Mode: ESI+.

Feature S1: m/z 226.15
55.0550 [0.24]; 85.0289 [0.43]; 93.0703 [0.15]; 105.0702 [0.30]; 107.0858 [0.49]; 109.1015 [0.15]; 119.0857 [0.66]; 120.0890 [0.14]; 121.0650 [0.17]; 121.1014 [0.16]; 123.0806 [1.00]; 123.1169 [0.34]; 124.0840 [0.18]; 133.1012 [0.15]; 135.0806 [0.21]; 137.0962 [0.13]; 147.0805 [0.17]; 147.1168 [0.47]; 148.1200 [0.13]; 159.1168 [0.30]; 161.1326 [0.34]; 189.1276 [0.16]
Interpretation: Formula: undetermined. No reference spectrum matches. Retention 1.6 min.

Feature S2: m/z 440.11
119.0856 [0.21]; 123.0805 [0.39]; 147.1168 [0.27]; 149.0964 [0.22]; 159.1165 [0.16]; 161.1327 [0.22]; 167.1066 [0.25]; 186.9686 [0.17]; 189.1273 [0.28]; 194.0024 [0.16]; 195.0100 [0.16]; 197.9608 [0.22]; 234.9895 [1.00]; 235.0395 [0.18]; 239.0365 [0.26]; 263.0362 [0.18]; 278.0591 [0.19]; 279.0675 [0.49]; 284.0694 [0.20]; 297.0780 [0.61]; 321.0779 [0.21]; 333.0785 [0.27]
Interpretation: By mass alone: 161.1327 C12H17+, 159.1165 C12H15+, 149.0964 C10H13O+, 147.1168 C11H15+, 123.0805 C8H11O+, 119.0856 C9H11+. Formula: undetermined. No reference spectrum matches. Retention 1.6 min.

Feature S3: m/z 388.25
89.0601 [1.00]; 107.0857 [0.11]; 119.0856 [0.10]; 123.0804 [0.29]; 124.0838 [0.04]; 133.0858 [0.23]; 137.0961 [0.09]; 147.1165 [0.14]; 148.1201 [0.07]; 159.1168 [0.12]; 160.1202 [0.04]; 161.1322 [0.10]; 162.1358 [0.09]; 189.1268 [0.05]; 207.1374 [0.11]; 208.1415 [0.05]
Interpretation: By mass alone: 161.1322 C12H17+, 159.1168 C12H15+, 147.1165 C11H15+, 137.0961 C9H13O+, 123.0804 C8H11O+, 119.0856 C9H11+, 107.0857 C8H11+, 89.0601 C4H9O2+. Formula: undetermined. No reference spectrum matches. Retention 1.6 min.

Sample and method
Organism: Euphorbiaceae
Instrument: Q-Exactive Plus
Preparation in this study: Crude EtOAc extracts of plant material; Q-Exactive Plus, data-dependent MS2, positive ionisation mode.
Study design: A collection of crude ethyl acetate extracts from New Caledonian Euphorbiaceae plant species, profiled by untargeted LC-MS/MS for natural product discovery and molecular networking. Each run is a different plant sample, so there is no designed comparison between conditions.
Extract: ethyl acetate
Setting: New Caledonia
Material: plant crude extract
Method: Q-Exactive Plus, ddMS2, positive mode
Dataset: New Caledonian Euphorbiaceae part1
